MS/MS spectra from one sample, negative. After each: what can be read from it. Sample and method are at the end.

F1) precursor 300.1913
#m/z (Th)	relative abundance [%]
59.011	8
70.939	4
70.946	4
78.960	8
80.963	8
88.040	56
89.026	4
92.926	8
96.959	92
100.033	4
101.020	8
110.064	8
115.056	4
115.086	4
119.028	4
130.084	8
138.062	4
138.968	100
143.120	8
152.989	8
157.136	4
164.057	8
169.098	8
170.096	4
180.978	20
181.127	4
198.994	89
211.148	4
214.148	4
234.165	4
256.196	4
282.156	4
Low-mass fragments fit 143.120 C7H15N2O-, 88.040 C3H6NO2-. Retention time: 227 s.

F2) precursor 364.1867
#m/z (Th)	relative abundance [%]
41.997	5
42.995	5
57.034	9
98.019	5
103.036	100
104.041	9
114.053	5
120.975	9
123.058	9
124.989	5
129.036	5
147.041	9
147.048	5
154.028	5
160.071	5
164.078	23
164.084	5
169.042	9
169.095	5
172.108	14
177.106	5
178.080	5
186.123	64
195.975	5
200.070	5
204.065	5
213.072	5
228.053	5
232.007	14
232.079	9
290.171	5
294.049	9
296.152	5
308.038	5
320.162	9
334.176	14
Low-mass fragments fit 57.034 C3H5O-. The spectrum may be mixed. Retention time: 227 s.

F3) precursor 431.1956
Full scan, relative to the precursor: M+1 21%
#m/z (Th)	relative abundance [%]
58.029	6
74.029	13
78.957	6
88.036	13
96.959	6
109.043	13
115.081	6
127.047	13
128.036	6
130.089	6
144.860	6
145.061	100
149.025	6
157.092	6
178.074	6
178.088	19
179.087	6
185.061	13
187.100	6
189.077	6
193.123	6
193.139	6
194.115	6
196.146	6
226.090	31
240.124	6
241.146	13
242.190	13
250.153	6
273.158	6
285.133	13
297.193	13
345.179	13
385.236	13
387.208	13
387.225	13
Precursor loses CO2 to 387.208. Low-mass fragments fit 58.029 C2H4NO-. Retention time: 227 s.

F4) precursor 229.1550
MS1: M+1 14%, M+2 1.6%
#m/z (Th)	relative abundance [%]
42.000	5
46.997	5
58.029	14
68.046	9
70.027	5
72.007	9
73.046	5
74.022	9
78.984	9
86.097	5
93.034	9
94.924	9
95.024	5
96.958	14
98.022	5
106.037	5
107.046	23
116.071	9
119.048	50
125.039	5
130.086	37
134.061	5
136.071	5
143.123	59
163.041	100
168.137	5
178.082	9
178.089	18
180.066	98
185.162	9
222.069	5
Low-mass fragments fit 116.071 C5H10NO2-, 58.029 C2H4NO-. Retention time: 225 s.

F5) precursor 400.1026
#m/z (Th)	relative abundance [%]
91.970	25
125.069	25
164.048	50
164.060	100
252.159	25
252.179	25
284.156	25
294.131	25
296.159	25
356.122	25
Tentative composition C20H18NO8-. A better scan would help confirm this. Some main peaks are unassigned, so the spectrum may be mixed. Retention time: 223 s.

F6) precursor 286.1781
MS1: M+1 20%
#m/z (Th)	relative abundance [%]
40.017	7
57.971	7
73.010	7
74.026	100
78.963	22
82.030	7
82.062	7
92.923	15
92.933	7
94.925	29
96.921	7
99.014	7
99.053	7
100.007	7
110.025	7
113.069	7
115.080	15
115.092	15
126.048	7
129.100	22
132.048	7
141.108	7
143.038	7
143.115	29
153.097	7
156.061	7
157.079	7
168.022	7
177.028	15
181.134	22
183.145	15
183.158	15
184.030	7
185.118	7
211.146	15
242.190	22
Tentative composition C13H24N3O4-. This spectrum alone may not be enough to confirm it. Retention time: 228 s.

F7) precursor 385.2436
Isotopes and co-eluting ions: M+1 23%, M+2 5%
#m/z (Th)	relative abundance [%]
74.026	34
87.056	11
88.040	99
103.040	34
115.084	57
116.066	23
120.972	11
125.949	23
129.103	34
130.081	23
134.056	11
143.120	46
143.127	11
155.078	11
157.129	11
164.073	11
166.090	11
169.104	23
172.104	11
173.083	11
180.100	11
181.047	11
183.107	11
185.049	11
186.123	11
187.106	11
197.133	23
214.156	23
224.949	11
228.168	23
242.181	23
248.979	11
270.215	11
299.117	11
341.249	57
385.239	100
Low-mass fragments fit 143.120 C7H15N2O-, 103.040 C4H7O3-, 88.040 C3H6NO2-, 87.056 C3H7N2O-, 74.026 C2H4NO2-. Retention time: 227 s.

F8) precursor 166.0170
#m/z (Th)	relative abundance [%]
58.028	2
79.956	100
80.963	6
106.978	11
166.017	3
[M-H]- of C4H9NO4S, probably N-Acetyltaurine, CC(=O)NCCS(=O)(=O)O. (p = 0.70). Retention time: 227 s.
Candidates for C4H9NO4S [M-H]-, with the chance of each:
- N-Acetyltaurine, CC(=O)NCCS(=O)(=O)O: 70%
- none of these: 30%

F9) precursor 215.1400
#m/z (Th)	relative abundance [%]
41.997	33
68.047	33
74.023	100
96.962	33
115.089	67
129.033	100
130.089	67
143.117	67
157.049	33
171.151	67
Tentative composition C10H19N2O3-. A better scan would help confirm this. Some main peaks are unassigned, so the spectrum may be mixed. Retention time: 227 s.

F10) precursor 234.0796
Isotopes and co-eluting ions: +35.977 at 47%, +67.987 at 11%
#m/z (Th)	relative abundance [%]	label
41.005	2
41.997	2
57.037	2
58.030	2
70.027	2
71.026	5
74.026	54	C2H4NO2-
75.026	2
82.034	5
84.044	12	C4H6NO-
89.008	2
96.044	5	C5H6NO-
97.041	2
100.000	39
101.006	2
103.020	9
105.036	100	C4H9OS-
107.051	2
108.042	2
109.041	5
110.034	2
110.065	5
123.016	2
123.050	12
124.054	2
134.053	2
139.048	5
139.063	5
141.065	2
153.065	7
162.035	2
167.047	5
185.057	16
Ion C9H16NO4S-, likely [M-H]- of C9H17NO4S; structure open. A better scan would help confirm this. (p = 0.91). Retention time: 227 s.
Candidates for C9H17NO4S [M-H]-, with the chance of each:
- 2-acetamido-3-(4-hydroxybutan-2-ylsulfanyl)propanoic acid, CC(=O)NC(CSC(C)CCO)C(=O)O: 13%
- 2-acetamido-3-(3-hydroxybutylsulfanyl)propanoic acid, CC(=O)NC(CSCCC(C)O)C(=O)O: 7%
- none of these: 80%

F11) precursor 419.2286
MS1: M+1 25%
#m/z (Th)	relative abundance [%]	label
74.021	3
87.055	42	C3H7N2O-
88.037	83
146.053	3
155.122	7
157.130	3
164.051	3
183.097	3
183.110	7	C4H15N4O4-
198.121	3
201.127	14
235.077	3
235.116	3
242.116	100	C10H16N3O4-
286.192	7	C17H24N3O-
287.165	14	C18H23O3-
313.146	3
330.181	7	C18H24N3O3- (loss of C3H7NO2)
331.149	3
348.188	3
375.222	3
419.229	40	C21H31N4O5- precursor
Ion C21H31N4O5-, likely [M-H]- of C21H32N4O5; structure open. A better scan would help confirm this. (p = 0.89). Retention time: 223 s.
Candidates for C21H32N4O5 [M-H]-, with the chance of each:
- CC(C)CC(NC(=O)C(Cc1ccccc1)NC(=O)C(C)N)C(=O)NC(C)C(=O)O (in silico): 10%
- CCC(C)C(NC(=O)C(Cc1ccccc1)NC(=O)C(C)N)C(=O)NC(C)C(=O)O (in silico): 4%
- none of these: 86%

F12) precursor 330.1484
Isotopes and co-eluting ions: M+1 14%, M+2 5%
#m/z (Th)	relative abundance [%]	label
40.020	2
41.999	53	CNO-
58.030	3
74.024	100	C2H4NO2-
87.977	2
97.038	3
99.056	3
101.073	4
110.046	8	C2H8NO4-
111.055	37	C5H7N2O-
113.070	2
123.055	5
125.074	36
127.090	3
130.086	5
143.118	3
150.092	3
152.106	3
165.144	3
178.119	7	C6H16N3O3-
183.150	35	C10H19N2O-
195.148	8
206.166	2
219.137	2
222.163	3
223.144	7	C12H19N2O2-
234.165	23
235.144	35	C13H19N2O2- (loss of CH5NO2S)
237.148	11
240.169	2
252.171	64	C13H22N3O2- (loss of CH2O2S)
284.166	38
296.159	33	C14H22N3O4- (loss of H2S)
330.150	2	C14H24N3O4S- precursor
Ion C14H24N3O4S-, likely [M-H]- of C14H25N3O4S; structure open. (p = 0.77). Retention time: 227 s.

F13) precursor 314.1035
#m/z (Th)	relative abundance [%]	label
72.994	18	C2HO3-
74.021	18
87.053	9
88.036	9
92.926	18
120.048	9
127.049	9
130.090	27
133.020	9
144.874	9
149.035	9
158.071	9
164.059	18
183.108	9
185.043	9
210.060	18
210.068	18
211.069	9
225.084	9
226.050	9	C13H8NO3- (loss of C4H8O2)
227.072	18	C14H11O3- (loss of C3H5NO2)
228.178	18
240.106	9
250.084	9
252.095	27
254.050	9
268.087	9
268.101	9
270.226	9
272.063	9
296.091	100	C17H14NO4- (loss of H2O)
314.099	36
Tentative composition C17H16NO5-. (p = 0.76). Retention time: 224 s.

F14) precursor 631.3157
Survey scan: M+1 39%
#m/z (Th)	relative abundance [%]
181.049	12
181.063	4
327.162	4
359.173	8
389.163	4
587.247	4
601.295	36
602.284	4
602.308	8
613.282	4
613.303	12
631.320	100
Precursor loses H2O to 613.303. Ranked ion formulas (unconfirmed): C35H43N4O7- 0.10. Retention time: 226 s.

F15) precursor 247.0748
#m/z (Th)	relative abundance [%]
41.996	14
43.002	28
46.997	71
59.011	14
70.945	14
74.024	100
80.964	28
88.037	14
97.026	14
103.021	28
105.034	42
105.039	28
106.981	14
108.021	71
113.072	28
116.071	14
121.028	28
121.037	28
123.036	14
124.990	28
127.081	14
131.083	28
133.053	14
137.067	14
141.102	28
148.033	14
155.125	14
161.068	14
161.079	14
Low-mass fragments fit 116.071 C5H10NO2-, 113.072 C5H9N2O-, 74.024 C2H4NO2-. Ranked ion formulas (unconfirmed): C9H15N2O4S- 0.11. Retention time: 227 s.

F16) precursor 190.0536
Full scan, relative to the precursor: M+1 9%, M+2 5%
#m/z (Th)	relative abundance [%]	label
41.002	3
46.996	100	CH3S-
57.036	6	C3H5O-
66.011	3
84.045	23	C4H6NO-
92.018	3
98.061	3
112.039	3
119.034	5
147.029	5
148.041	3
Tentatively N-acetyl-dl-methionine, CSCCC(NC(C)=O)C(=O)O (C7H13NO3S, [M-H]-). Class: Carboxylic acids and derivatives. (p = 0.68). Retention time: 225 s.
Candidates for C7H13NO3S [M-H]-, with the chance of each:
- N-acetyl-dl-methionine, CSCCC(NC(C)=O)C(=O)O: 68%
- none of these: 32%

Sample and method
Species: Homo sapiens
Mass spectrometer: ABI Sciex 6600 TripleTOF
Study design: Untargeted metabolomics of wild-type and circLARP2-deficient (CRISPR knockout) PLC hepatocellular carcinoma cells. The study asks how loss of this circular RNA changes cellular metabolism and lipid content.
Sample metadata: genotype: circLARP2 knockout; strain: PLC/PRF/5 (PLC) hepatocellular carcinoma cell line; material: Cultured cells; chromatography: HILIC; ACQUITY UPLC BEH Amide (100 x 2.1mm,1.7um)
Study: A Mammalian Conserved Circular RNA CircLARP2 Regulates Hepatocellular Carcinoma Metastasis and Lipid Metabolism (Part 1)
